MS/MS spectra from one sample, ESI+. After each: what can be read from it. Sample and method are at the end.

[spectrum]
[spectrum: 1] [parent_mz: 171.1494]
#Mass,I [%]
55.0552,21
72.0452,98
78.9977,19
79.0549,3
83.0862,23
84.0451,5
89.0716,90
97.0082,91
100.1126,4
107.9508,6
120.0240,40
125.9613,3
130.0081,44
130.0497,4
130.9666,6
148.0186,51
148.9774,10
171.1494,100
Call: C9H19N2O+; most likely C9H18N2O as [M+H]+. No structure assigned. tR 7.7 min.

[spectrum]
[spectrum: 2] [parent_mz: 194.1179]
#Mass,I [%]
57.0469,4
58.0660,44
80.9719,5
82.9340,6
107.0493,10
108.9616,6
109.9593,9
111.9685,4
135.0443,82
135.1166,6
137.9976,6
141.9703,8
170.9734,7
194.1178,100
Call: Ion formula probably C11H16NO2+. The call may need more than this one scan. (p = 0.77). tR 7.8 min.
Chance of each structure for C11H15NO2 [M+H]+: Butyl 4-aminobenzoate, CCCCOC(=O)c1ccc(N)cc1 0.19; none of these 0.81
Peaks: 194.1178 C11H16NO2+ (precursor); 135.1166 C10H15+; 135.0443 C8H7O2+; 107.0493 C7H7O+; 58.0660 C3H8N+

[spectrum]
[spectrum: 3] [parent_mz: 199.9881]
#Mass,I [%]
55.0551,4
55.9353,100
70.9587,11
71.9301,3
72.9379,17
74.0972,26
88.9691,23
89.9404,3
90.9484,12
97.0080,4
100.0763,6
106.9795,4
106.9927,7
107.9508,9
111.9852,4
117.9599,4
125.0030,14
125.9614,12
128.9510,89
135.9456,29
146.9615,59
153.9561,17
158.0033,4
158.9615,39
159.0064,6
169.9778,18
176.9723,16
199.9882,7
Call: Reads as inorganic or metal-containing ion. (p = 0.80). tR 7.8 min.

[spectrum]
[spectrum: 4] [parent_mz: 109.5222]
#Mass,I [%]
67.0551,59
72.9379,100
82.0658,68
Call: Reads as inorganic or metal-containing ion. A better scan would help confirm this. (p = 0.78). tR 7.8 min.

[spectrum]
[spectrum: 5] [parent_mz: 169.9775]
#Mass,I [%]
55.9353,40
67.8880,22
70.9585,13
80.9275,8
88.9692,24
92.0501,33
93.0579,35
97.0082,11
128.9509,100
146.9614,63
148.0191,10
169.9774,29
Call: Reads as inorganic or metal-containing ion. (p = 0.80). tR 7.8 min.

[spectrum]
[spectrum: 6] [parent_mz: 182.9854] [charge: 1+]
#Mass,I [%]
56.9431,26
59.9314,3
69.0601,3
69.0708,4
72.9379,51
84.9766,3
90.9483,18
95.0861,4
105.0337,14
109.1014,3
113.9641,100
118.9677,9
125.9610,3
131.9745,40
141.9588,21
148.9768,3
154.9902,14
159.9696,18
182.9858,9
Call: Reads as inorganic or metal-containing ion. (p = 0.80). tR 7.9 min.

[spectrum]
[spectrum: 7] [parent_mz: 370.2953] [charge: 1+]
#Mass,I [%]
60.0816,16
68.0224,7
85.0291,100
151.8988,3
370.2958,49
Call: C21H40NO4+; most likely C21H40NO4 as [M]+. No structure assigned. Class: Fatty Acyls. (p = 0.87). tR 7.8 min.
Peaks: 370.2958 C21H40NO4+ (precursor); 85.0291 C4H5O2+; 60.0816 C3H10N+

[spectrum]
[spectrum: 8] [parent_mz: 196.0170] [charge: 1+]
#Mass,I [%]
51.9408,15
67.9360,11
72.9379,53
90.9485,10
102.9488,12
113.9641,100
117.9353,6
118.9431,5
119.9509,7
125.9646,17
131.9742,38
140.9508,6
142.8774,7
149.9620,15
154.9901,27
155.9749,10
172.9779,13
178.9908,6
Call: Reads as inorganic or metal-containing ion. (p = 0.80). tR 7.8 min.

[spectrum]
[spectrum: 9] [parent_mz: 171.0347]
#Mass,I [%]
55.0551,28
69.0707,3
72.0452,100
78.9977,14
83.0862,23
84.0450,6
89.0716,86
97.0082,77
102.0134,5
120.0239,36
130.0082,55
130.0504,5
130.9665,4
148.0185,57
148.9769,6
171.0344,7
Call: No confident formula. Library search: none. tR 7.9 min.

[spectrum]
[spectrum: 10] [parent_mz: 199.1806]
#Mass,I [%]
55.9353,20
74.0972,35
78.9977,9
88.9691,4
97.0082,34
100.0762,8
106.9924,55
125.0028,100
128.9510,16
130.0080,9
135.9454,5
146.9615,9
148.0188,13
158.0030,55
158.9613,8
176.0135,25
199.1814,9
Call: Ion formula probably C11H23N2O+. A better scan would help confirm this. Some main peaks are unassigned, so the spectrum may be mixed. tR 7.8 min.

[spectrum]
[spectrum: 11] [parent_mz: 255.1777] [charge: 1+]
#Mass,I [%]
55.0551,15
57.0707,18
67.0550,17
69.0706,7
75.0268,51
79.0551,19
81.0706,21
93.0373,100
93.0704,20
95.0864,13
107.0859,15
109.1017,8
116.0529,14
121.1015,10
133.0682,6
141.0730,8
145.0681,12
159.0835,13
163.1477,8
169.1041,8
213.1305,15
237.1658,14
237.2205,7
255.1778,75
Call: Ranked ion formulas (unconfirmed): C15H27OS+ 0.68. Assuming C15H27OS+: fragment formulas: 145.0681 C7H13OS+, 141.0730 C8H13S+, 133.0682 C6H13OS+, 121.1015 C9H13+, 109.1017 C8H13+, 107.0859 C8H11+, 95.0864 C7H11+, 93.0704 C7H9+, 93.0373 C3H9OS+, 81.0706 C6H9+, 79.0551 C6H7+, 75.0268 C3H7S+, 69.0706 C5H9+, 67.0550 C5H7+, 57.0707 C4H9+, 55.0551 C4H7+. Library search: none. tR 7.7 min.

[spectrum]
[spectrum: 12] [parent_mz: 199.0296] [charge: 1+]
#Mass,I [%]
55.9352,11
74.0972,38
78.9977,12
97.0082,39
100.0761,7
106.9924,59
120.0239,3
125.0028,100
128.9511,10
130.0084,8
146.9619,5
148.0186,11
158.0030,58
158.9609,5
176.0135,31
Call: No confident formula. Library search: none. tR 7.8 min.

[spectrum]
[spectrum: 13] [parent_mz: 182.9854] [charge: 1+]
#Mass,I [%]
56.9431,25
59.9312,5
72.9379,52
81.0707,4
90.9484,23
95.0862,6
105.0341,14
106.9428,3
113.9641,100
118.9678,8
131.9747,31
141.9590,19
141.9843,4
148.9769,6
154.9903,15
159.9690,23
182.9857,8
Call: Reads as inorganic or metal-containing ion. (p = 0.80). tR 7.8 min.

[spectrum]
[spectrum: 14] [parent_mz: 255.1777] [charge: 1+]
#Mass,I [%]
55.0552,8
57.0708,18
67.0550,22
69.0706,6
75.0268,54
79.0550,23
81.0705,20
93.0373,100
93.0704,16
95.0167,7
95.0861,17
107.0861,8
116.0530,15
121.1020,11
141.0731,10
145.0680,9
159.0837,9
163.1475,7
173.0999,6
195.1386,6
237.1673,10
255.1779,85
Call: Ranked ion formulas (unconfirmed): C15H27OS+ 0.69. Assuming C15H27OS+: fragments: 237.1673 C15H25S+, 173.0999 C9H17OS+, 159.0837 C8H15OS+, 145.0680 C7H13OS+, 141.0731 C8H13S+, 121.1020 C9H13+, 107.0861 C8H11+, 95.0861 C7H11+, 93.0704 C7H9+, 93.0373 C3H9OS+, 81.0705 C6H9+, 79.0550 C6H7+, 75.0268 C3H7S+, 69.0706 C5H9+, 67.0550 C5H7+, 57.0708 C4H9+, 55.0552 C4H7+. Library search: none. tR 7.8 min.

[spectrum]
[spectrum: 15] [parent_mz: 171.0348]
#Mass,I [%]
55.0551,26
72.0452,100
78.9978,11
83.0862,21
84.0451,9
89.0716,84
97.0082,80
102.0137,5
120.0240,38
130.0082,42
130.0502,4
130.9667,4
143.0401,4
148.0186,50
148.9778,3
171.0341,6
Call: No confident formula. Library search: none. tR 7.8 min.

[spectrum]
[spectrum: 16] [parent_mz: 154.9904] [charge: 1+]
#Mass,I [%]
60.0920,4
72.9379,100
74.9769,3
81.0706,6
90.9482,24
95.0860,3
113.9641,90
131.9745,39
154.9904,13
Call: Reads as inorganic or metal-containing ion. (p = 0.80). tR 7.8 min.

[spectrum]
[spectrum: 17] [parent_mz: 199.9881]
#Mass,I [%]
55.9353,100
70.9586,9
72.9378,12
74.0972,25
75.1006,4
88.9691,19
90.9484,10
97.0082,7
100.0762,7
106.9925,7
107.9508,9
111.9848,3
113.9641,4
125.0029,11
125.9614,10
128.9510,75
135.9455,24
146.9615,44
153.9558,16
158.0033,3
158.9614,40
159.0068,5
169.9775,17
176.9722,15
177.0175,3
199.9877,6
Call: Reads as inorganic or metal-containing ion. (p = 0.80). tR 7.7 min.

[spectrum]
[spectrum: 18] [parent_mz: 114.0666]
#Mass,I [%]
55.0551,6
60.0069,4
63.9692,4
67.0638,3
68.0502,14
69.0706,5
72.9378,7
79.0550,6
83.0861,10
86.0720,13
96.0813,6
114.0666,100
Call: The ion is C4H8N3O+. tR 7.8 min.

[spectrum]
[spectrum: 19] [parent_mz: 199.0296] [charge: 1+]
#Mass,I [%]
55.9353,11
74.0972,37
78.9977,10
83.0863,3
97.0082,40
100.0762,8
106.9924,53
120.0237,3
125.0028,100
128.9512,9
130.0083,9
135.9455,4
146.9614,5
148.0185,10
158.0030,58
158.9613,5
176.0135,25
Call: No confident formula. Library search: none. tR 7.9 min.

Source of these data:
Source: Mus musculus
MS platform: Q Exactive
Preparation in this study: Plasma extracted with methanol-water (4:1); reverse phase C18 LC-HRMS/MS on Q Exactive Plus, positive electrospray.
Strain: C57Bl/6j
Method: C18 positive, Q Exactive Plus
Material: blood plasma
Health: healthy
Treatment: antibiotics
Extract: methanol-water (4:1)
Project: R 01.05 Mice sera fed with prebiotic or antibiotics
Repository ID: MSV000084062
